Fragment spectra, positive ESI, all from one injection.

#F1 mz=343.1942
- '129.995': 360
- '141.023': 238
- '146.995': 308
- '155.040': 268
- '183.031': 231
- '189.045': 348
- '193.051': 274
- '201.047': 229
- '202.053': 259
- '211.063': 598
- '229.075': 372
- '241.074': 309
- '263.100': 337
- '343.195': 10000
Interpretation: No annotation. tR 478 s.

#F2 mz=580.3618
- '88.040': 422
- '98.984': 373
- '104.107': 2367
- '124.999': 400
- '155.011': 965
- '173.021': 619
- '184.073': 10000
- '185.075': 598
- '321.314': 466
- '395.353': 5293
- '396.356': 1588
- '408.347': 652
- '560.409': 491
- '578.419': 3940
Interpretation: A weak lead: LPS 22:1, C28H54NO9P, [M+H]+. Confidence 0.52. tR 471 s.
Peak formulas, by exact mass: 88.040 C3H6NO2+ | 104.107 C5H14NO+ | 155.011 C3H8O5P+ | 173.021 C3H10O6P+ | 184.073 C5H15NO4P+ | 395.353 C25H47O3+ (C3H8NO6P lost) | 408.347 C25H46NO3+ (C3H9O6P lost)

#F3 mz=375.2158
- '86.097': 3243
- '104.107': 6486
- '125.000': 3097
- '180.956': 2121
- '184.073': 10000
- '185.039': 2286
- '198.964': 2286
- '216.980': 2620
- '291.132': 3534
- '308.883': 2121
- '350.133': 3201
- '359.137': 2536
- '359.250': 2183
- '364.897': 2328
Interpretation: No annotation. tR 427 s.

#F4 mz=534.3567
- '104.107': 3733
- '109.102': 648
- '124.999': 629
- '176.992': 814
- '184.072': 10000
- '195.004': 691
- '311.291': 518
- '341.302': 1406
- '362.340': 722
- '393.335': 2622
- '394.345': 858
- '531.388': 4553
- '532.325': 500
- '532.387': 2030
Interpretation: Best ion formula, uncertain: C27H53NO7P+. tR 444 s.

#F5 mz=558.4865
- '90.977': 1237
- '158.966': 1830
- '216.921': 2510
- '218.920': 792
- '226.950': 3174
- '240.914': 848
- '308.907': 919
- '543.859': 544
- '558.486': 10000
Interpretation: Ion formula C34H65NNaO3+; adduct and structure open. This ion alone may not settle the call. tR 622 s.

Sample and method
Sample origin: Mus musculus
Acquired on: impact
Preparation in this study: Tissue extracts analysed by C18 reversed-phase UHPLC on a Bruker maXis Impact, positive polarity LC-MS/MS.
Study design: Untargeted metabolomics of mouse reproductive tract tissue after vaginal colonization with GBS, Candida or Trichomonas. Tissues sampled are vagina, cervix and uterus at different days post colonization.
Method: C18 RP-UHPLC positive maXis Impact
Treatment: GBS colonization
Material: vagina
